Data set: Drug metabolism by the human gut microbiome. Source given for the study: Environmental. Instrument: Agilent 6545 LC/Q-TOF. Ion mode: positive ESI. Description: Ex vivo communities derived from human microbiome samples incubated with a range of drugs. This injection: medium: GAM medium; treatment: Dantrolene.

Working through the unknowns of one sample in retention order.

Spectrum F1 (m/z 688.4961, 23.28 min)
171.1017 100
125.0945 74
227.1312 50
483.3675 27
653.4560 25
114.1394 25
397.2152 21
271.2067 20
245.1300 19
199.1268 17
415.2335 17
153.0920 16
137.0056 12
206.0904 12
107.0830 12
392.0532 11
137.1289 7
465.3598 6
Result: Mass differences fit H2O + NH3 to 653.4560. Formula: undetermined. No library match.

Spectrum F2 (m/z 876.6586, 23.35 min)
133.0861 100 C6H13O3+
117.0899 49 C6H13O2+
114.0568 24
177.1102 22 C8H17O4+
438.3494 19
111.1150 19 C8H15+
131.0682 18 C6H11O3+
159.1027 15
161.1322 14 C12H17+
313.3067 14 C20H41O2+
309.1955 13
169.1913 12
485.2831 9
742.1821 9
233.2689 8
648.4330 8
183.2067 8
167.9500 7
Result: C44H94NO15+; most likely C44H90O15 as [M+NH4]+. No structure assigned. This scan alone may not settle the call.
Candidates for C44H90O15 [M+NH4]+, with the chance of each: 0.35 CCCCCCCCCCCCCCCCOCCOCCOCCOCCOCCOCCOCCOCCOCCOCCOCCOCCOCCOCCO; 0.65 something else

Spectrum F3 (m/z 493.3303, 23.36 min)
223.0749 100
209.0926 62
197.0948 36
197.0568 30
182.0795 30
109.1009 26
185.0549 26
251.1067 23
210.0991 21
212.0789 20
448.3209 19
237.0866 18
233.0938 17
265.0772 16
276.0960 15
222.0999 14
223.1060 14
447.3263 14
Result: Small ions: 109.1009 C8H13+. Tentative formulas, best first: C24H49N2O6S+ (92% of fragment height). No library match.

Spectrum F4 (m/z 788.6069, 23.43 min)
133.0842 100 C6H13O3+
177.1103 71 C8H17O4+
117.0925 30
110.1008 15
521.3951 9
180.0917 9
590.3513 9
163.9034 7
226.0777 7
111.1159 7 C8H15+
588.1977 5
304.0912 5
485.3833 4
131.0651 4
462.4110 4 C26H56NO5+
221.1368 4
463.8606 4
670.3482 4
Result: Tentatively CCCCCCCCCCCCCCCCOCCOCCOCCOCCOCCOCCOCCOCCOCCOCCOCCOCCO or a related isomer (C40H82O13, [M+NH4]+). Class: Organooxygen compounds.
Candidates for C40H82O13 [M+NH4]+, with the chance of each: 0.53 CCCCCCCCCCCCCCCCOCCOCCOCCOCCOCCOCCOCCOCCOCCOCCOCCOCCO; 0.04 CCCCCCCCC(CCCCCC)COCCOCCOCCOCCOCCOCCOCCOCCOCCOCCOCCOCCO; 0.43 something else

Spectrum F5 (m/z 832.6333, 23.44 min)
133.0863 100 C6H13O3+
117.0903 52 C6H13O2+
755.2231 17
113.0594 13 C6H9O2+
826.8013 8
179.1212 7
111.1171 7 C8H15+
566.1346 7
704.3674 6
177.1110 6 C8H17O4+
538.1398 5
178.1111 5
199.8579 5
495.8387 4
127.1452 4
274.8945 3
544.0068 3
269.7622 3
Result: C42H90NO14+; most likely C42H86O14 as [M+NH4]+. No structure assigned. Class: Organooxygen compounds. This scan alone may not settle the call.
Candidates for C42H86O14 [M+NH4]+, with the chance of each: 0.45 CCCCCCCCCCCCCCCCOCCOCCOCCOCCOCCOCCOCCOCCOCCOCCOCCOCCOCCO; 0.55 something else

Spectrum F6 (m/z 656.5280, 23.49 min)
133.0854 100
177.1121 35
127.1451 16
341.3062 13
103.0750 11 C5H11O2+
113.1309 10 C8H17+
231.0637 9
163.1114 5 C11H15O+
229.0802 5
125.1283 5
141.1261 5 C9H17O+
221.1367 4
139.1439 4
158.0558 4
211.0614 4
216.1126 4
111.1161 4
125.1480 3
Result: C34H74NO10+; most likely C34H70O10 as [M+NH4]+. No structure assigned. Class: Organooxygen compounds.
Candidates for C34H70O10 [M+NH4]+, with the chance of each: 0.44 CCCCCCCCCCCCCCCCOCCOCCOCCOCCOCCOCCOCCOCCOCCO; 0.56 something else

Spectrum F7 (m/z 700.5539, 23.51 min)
133.0856 100 C6H13O3+
177.1127 49 C8H17O4+
117.0883 21
169.1912 17
134.0897 13
135.1005 11 C6H15O3+
111.1185 10
207.2035 10
113.0554 9
223.0716 9
584.3575 8
175.0989 7
265.1191 7
221.1357 6 C10H21O5+
161.1096 6
447.3162 6
313.2697 6 C19H37O3+
155.1750 4
Result: C36H78NO11+; most likely C36H74O11 as [M+NH4]+. No structure assigned. Class: Organooxygen compounds.
Candidates for C36H74O11 [M+NH4]+, with the chance of each: 0.48 CCCCCCCCCCCCCCCCOCCOCCOCCOCCOCCOCCOCCOCCOCCOCCO; 0.52 something else

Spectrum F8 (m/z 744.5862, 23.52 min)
133.0849 100
111.1164 21 C8H15+
117.0900 18 C6H13O2+
177.1120 18
123.1144 13
197.0809 13 C10H13O4+
217.1911 8
393.2706 8
147.1162 7 C11H15+
127.1465 6 C9H19+
175.0737 6 C11H11O2+
313.2752 5
273.1445 5 C10H26O6P+
175.1365 5
107.0848 5 C8H11+
134.0872 5
347.1814 4
299.2474 4
Result: Tentative composition C42H83NO7P+. This scan alone may not settle the call.
